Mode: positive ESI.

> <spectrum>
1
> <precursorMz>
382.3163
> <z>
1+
59.0501 | 999 = C3H7O+
301.8002 | 214
173.1536 | 157
57.0709 | 154 = C4H9+
226.0756 | 146
379.4073 | 130
335.0594 | 127
ID: Tentative composition C19H44NO6+. A better scan would help confirm this. (p = 0.84). RT = 57 s Collision energy 40.
Ranked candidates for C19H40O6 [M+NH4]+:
1,1,1-tris(2-methoxyethoxy)decane, CCCCCCCCCC(OCCOC)(OCCOC)OCCOC: 0.20
none of these: 0.80

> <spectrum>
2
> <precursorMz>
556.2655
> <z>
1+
127.0756 | 999 = C7H11O2+
69.0343 | 471 = C4H5O+
371.2310 | 94
89.0605 | 68
362.8458 | 62
ID: Tentative composition C29H38N3O8+. (p = 0.67). RT = 58 s Collision energy 40.

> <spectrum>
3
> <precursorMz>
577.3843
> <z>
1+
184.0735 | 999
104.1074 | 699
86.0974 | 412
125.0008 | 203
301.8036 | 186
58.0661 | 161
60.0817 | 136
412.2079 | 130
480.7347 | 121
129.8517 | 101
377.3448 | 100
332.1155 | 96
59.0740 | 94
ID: Fragments with one fitting formula: 104.1074 C5H14NO+, 86.0974 C5H12N+, 60.0817 C3H10N+, 58.0661 C3H8N+. Often a marker: 104.1074 (choline); isomers are possible. Ranked ion formulas (unconfirmed): C24H59N4O7P2+ 0.26. RT = 60 s Collision energy 40.

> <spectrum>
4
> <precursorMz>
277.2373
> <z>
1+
89.0605 | 999
57.0709 | 377 = C4H9+
71.0865 | 366 = C5H11+
151.0970 | 321 = C6H15O4+ loss of C9H18
85.1022 | 250 = C6H13+ loss of C9H20O4
133.0865 | 179
182.9868 | 120
54.0136 | 113
248.9408 | 112
ID: Tentatively 2-[2-(2-nonoxyethoxy)ethoxy]ethanol, CCCCCCCCCOCCOCCOCCO (C15H32O4, [M+H]+). Likely class: Organooxygen compounds. (p = 0.63). RT = 62 s Collision energy 40.
Ranked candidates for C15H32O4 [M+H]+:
2-[2-(2-nonoxyethoxy)ethoxy]ethanol, CCCCCCCCCOCCOCCOCCO: 0.63
none of these: 0.37

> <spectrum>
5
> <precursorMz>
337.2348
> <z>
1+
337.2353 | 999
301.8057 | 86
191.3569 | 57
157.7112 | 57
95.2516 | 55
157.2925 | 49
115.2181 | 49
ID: Tentative composition C18H34NaO4+. This ion alone may not settle the call. RT = 62 s Collision energy 40.

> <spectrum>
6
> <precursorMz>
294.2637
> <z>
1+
89.0604 | 999
151.0969 | 682 = C6H15O4+ loss of C9H21N
71.0866 | 487 = C5H11+
277.2370 | 404
57.0708 | 347 = C4H9+
101.0609 | 138 = C5H9O2+ loss of C10H27NO2
ID: Tentatively 2-[2-(2-nonoxyethoxy)ethoxy]ethanol, CCCCCCCCCOCCOCCOCCO (C15H32O4, [M+NH4]+). (p = 0.51). RT = 63 s Collision energy 40.
Ranked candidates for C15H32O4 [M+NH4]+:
2-[2-(2-nonoxyethoxy)ethoxy]ethanol, CCCCCCCCCOCCOCCOCCO: 0.51
2-[2-[2-(7-methyloctoxy)ethoxy]ethoxy]ethanol, CC(C)CCCCCCOCCOCCOCCO: 0.03
none of these: 0.46

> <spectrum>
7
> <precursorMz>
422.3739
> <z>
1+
297.2898 | 999
422.3763 | 818 = C25H48N3O2+ precursor
100.1127 | 777 = C6H14N+
323.2695 | 433
83.0864 | 286 = C6H11+
198.1863 | 257 = C12H24NO+
197.2021 | 198 = C12H25N2+
55.0552 | 152 = C4H7+
301.7964 | 128
81.0708 | 126 = C6H9+
241.1925 | 113 = C13H25N2O2+ loss of C12H23N
214.8104 | 106
84.8901 | 83
ID: Ion C25H48N3O2+, likely [M+H]+ of C25H47N3O2; structure open. (p = 0.96). RT = 64 s Collision energy 40.
Ranked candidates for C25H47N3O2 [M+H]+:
O=C(CCCCCCCCCCCNC(=O)NC1CCCCC1)NC1CCCCC1 (in silico): 0.23
none of these: 0.77

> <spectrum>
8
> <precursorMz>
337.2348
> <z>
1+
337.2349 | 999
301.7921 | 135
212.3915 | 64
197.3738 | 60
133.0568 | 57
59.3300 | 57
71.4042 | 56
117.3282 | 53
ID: Ion formula C18H34NaO4+; adduct and structure open. This ion alone may not settle the call. RT = 67 s Collision energy 40.

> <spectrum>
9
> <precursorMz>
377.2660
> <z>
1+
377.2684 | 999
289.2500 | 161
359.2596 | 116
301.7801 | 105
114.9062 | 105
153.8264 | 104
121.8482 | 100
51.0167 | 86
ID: Tentative composition C21H38NaO4+. A better scan would help confirm this. RT = 67 s Collision energy 40.

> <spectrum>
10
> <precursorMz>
313.1433
91.0550 | 999 = C7H7+
149.0237 | 372 = C8H5O3+ loss of C11H16O
ID: [M+H]+ of C19H20O4; a weak lead is Benzyl butyl phthalate, CCCCOC(=O)c1ccccc1C(=O)OCc1ccccc1 or something close to it. Likely class: Benzene and substituted derivatives. (p = 0.66). RT = 68 s Collision energy 40.
Ranked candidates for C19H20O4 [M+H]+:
Benzyl butyl phthalate, CCCCOC(=O)c1ccccc1C(=O)OCc1ccccc1: 0.66
none of these: 0.34

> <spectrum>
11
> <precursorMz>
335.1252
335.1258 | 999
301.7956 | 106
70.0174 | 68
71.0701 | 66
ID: Ion formula C19H20NaO4+; adduct and structure open. This ion alone may not settle the call. RT = 68 s Collision energy 40.

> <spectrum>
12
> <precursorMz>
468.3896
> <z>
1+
89.0606 | 999
283.1758 | 680 = C12H27O7+ loss of C12H27N
301.7858 | 666
133.0861 | 519
57.0708 | 347 = C4H9+
451.3641 | 339 = C24H51O7+ loss of NH3
71.0865 | 299 = C5H11+
106.9776 | 207
57.9034 | 206
ID: Tentative composition C24H54NO7+. (p = 0.74). RT = 69 s Collision energy 40.
Ranked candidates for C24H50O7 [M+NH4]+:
Hexaethylene glycol monododecyl ether, CCCCCCCCCCCCOCCOCCOCCOCCOCCOCCO: 0.42
none of these: 0.58

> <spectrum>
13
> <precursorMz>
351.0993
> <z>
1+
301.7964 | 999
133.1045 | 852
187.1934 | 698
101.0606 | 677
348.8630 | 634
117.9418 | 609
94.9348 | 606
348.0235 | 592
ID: Ion formula C19H20KO4+; adduct and structure open. This ion alone may not settle the call. Some main peaks are unassigned, so the spectrum may be mixed. RT = 70 s Collision energy 40.

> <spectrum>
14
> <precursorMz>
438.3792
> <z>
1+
89.0604 | 999
239.1495 | 817 = C10H23O6+ loss of C13H29N
133.0864 | 422
102.1287 | 394
301.7837 | 388
147.1943 | 248
371.0173 | 199
151.0986 | 195
278.8564 | 192
62.9375 | 176
73.0365 | 172
116.1155 | 168
ID: Tentative composition C23H52NO6+. A better scan would help confirm this. (p = 0.74). RT = 70 s Collision energy 40.

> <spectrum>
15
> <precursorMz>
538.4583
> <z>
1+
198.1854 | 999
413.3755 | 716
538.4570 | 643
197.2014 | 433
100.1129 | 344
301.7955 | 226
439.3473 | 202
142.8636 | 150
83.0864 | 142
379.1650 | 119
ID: Fragments with one fitting formula: 100.1129 C6H14N+, 83.0864 C6H11+. RT = 73 s Collision energy 40.

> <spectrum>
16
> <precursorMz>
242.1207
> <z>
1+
242.1210 | 999 = C12H20NO2S+ precursor
106.0658 | 597 = C7H8N+ loss of C5H12O2S
214.0892 | 60
196.0795 | 42 = C10H14NOS+ loss of C2H6O
76.0770 | 35 = C3H10NO+ loss of C9H10OS
131.0130 | 31
86.0195 | 31
60.9009 | 30
84.9194 | 30
ID: Tentative composition C12H20NO2S+. A better scan would help confirm this. (p = 0.80). RT = 73 s Collision energy 40.

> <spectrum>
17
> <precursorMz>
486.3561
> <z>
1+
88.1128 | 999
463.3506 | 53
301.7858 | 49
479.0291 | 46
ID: Fragments with one fitting formula: 88.1128 C5H14N+. Ranked ion formulas (unconfirmed): C30H48NO4+ 0.09. RT = 74 s Collision energy 40.

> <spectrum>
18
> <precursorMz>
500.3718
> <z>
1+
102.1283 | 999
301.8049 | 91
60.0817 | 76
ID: Fragments with one fitting formula: 102.1283 C6H16N+, 60.0817 C3H10N+. Ranked ion formulas (unconfirmed): C31H50NO4+ 0.21. RT = 74 s Collision energy 40.

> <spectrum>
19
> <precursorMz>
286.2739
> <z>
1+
58.0660 | 999 = C3H8N+
255.2322 | 354
286.2747 | 322 = C17H36NO2+ precursor
76.0765 | 317 = C3H10NO+
71.0866 | 65 = C5H11+
57.0709 | 60 = C4H9+
106.0661 | 51
ID: [M+H]+ of C17H35NO2; a weak lead is N-(2-hydroxypropyl)tetradecanamide, CCCCCCCCCCCCCC(=O)NCC(C)O or something close to it. (p = 0.53). RT = 75 s Collision energy 40.
Ranked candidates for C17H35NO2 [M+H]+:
N-(2-hydroxypropyl)tetradecanamide, CCCCCCCCCCCCCC(=O)NCC(C)O: 0.53
none of these: 0.47

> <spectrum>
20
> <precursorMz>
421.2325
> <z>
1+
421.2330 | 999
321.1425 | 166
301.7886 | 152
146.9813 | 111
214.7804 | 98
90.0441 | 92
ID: Tentative composition C18H39NaO7P+. RT = 75 s Collision energy 40.

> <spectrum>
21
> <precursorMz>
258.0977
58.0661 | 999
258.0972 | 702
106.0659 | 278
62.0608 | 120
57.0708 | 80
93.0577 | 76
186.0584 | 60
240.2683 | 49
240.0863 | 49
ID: Ranked ion formulas (unconfirmed): C11H16NO6+ 0.83. If right, neutral C11H15NO6, [M+H]+. Under C11H16NO6+: main product ions: 106.0659 C7H8N+, 62.0608 C2H8NO+, 58.0661 C3H8N+, 57.0708 C4H9+. The spectrum may be mixed. RT = 77 s Collision energy 40.

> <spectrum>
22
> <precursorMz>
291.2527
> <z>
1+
89.0605 | 999
71.0864 | 459 = C5H11+
57.0708 | 380 = C4H9+
151.0969 | 319 = C6H15O4+ loss of C10H20
85.1018 | 232 = C6H13+
133.0859 | 177
207.2272 | 141
240.0826 | 118
ID: Likely 2-[2-(2-decoxyethoxy)ethoxy]ethanol, CCCCCCCCCCOCCOCCOCCO or a close isomer (C16H34O4, [M+H]+). (p = 0.72). RT = 78 s Collision energy 40.
Ranked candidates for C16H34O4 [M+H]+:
2-[2-(2-decoxyethoxy)ethoxy]ethanol, CCCCCCCCCCOCCOCCOCCO: 0.72
none of these: 0.28

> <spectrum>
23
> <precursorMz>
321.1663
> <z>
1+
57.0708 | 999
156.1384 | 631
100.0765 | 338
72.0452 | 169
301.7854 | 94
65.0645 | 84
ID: Fragments with one fitting formula: 100.0765 C5H10NO+, 72.0452 C3H6NO+, 57.0708 C4H9+. RT = 78 s Collision energy 40.

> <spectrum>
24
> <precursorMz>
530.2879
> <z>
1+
389.2691 | 999
91.0551 | 727 = C7H7+
103.0394 | 623 = C4H7O3+
301.7925 | 576
57.0346 | 444 = C3H5O+
79.0551 | 438 = C6H7+
242.8219 | 327
56.9699 | 277
ID: Tentative composition C26H45NO8P+. (p = 0.73). RT = 79 s Collision energy 40.

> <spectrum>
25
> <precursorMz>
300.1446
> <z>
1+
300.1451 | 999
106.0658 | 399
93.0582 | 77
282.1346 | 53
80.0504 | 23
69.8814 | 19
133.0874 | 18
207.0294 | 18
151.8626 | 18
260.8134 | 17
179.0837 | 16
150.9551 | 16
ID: Losses from the precursor: H2O to 282.1346. Ranked ion formulas (unconfirmed): C14H22NO6+ 0.90. If right, neutral C14H21NO6, [M+H]+. Under C14H22NO6+: fragments: 282.1346 C14H20NO5+, 133.0874 C6H13O3+, 106.0658 C7H8N+, 80.0504 C5H6N+. RT = 81 s Collision energy 40.

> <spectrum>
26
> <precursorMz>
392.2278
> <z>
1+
113.0603 | 999 = C6H9O2+
69.0344 | 131 = C4H5O+
301.8016 | 45
ID: [M+NH4]+ of C18H30O8; a weak lead is C=C(C)C(=O)OCCOCCOCCOCCOCCOC(=O)C(=C)C or something close to it. (p = 0.52). RT = 95 s Collision energy 40.
Ranked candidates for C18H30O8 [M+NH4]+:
C=C(C)C(=O)OCCOCCOCCOCCOCCOC(=O)C(=C)C: 0.37
none of these: 0.63

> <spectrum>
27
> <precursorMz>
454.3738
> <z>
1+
89.0605 | 999 = C4H9O2+
301.8032 | 747
133.0865 | 470 = C6H13O3+
57.0708 | 290 = C4H9+
437.3449 | 289
71.0865 | 268 = C5H11+
85.1018 | 236 = C6H13+
95.9262 | 235
59.9392 | 235
204.9801 | 202
ID: Ion C23H52NO7+, likely [M+NH4]+ of C23H48O7; structure open. (p = 0.80). RT = 96 s Collision energy 40.
Ranked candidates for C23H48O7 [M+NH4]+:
CCCCCCCCCCCOCCOCCOCCOCCOCCOCCO: 0.46
CCCCCCCCCCCCOCC(O)COCCOCCOCCOCCO: 0.07
none of these: 0.47

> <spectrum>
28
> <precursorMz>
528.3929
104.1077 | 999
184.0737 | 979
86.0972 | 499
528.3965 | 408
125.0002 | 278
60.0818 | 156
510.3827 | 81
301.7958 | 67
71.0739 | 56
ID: Fragments with one fitting formula: 104.1077 C5H14NO+, 86.0972 C5H12N+. Often a marker: 104.1077 (choline); isomers are possible. RT = 96 s Collision energy 40.

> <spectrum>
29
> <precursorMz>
313.1432
91.0550 | 999 = C7H7+
149.0238 | 391 = C8H5O3+ loss of C11H16O
301.7971 | 49
186.4840 | 47
130.5747 | 44
144.6846 | 42
307.5287 | 42
73.7091 | 40
ID: Likely Benzyl butyl phthalate, CCCCOC(=O)c1ccccc1C(=O)OCc1ccccc1 or a close isomer (C19H20O4, [M+H]+). (p = 0.90). RT = 97 s Collision energy 40.
Ranked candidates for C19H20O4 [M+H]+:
Benzyl butyl phthalate, CCCCOC(=O)c1ccccc1C(=O)OCc1ccccc1: 0.90
none of these: 0.10

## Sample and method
Instrument: Thermo Q Exactive HF hybrid Orbitrap
Run type: blank
Title: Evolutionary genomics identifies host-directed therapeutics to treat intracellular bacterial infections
